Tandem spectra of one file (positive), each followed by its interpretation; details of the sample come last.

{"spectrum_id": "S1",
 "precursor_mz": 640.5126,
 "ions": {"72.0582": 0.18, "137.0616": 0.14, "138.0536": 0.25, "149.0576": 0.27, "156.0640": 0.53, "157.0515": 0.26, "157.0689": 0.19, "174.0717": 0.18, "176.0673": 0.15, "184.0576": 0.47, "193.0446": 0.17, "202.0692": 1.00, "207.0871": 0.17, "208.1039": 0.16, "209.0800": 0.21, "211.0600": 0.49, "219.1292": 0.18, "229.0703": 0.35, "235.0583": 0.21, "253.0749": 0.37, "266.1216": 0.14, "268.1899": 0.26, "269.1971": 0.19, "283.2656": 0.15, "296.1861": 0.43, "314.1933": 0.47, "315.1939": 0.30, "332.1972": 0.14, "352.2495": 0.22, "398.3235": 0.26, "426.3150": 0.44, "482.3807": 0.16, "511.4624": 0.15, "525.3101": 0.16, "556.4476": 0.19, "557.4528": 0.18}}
Tentative composition C37H70NO7+. (p = 0.68). tR 11.1 min.
Assigned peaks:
m/z 138.0536 C7H8NO2+
m/z 156.0640 C7H10NO3+
m/z 202.0692 C8H12NO5+
m/z 207.0871 C8H15O6+
m/z 209.0800 C11H13O4+
m/z 211.0600 C10H11O5+
m/z 229.0703 C10H13O6+
m/z 235.0583 C12H11O5+
m/z 266.1216 C10H20NO7+
m/z 268.1899 C15H26NO3+
m/z 296.1861 C16H26NO4+
m/z 314.1933 C16H28NO5+
m/z 315.1939 C20H27O3+
m/z 352.2495 C20H34NO4+
m/z 398.3235 C23H44NO4+
m/z 482.3807 C28H52NO5+
m/z 557.4528 C36H61O4+

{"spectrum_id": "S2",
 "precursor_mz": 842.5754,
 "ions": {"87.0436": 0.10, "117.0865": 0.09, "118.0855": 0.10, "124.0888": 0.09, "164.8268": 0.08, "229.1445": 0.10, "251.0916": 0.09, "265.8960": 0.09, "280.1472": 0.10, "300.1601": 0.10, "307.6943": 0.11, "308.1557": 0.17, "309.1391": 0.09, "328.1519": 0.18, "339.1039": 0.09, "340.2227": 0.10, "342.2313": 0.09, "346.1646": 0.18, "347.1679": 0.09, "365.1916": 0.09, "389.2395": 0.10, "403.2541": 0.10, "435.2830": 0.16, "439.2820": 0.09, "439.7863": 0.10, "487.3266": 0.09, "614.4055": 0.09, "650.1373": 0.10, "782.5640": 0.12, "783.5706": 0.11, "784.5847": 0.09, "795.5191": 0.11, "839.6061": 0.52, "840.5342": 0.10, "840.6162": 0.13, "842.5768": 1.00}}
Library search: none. No formula scored well. Small ions: 118.0855 C5H12NO2+, 87.0436 C4H7O2+. tR 11.4 min.

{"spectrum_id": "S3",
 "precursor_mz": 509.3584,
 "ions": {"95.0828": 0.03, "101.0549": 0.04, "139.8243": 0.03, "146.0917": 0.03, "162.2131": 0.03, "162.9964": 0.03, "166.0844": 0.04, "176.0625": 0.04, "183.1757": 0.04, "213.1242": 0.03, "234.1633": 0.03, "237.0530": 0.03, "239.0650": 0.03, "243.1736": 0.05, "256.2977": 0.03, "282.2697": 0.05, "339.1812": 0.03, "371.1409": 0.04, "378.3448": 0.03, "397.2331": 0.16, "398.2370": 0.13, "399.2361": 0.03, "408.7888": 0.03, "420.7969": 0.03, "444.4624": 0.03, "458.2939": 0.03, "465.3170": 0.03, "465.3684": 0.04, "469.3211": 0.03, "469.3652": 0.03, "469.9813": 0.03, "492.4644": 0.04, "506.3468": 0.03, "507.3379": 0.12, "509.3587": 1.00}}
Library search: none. Ranked ion formulas (unconfirmed): C28H49N2O6+, score 0.13. Losses from the precursor: CO2 to 465.3684. tR 10.5 min.

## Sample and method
Organism or sample type: Pseudomonas aeruginosa
MS platform: maXis
Preparation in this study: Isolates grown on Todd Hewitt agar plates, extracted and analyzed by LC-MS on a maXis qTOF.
This injection: material: clinical isolate from cystic fibrosis patient; medium: Todd Hewitt agar
Title: CF Strains Todd Hewitt Agar
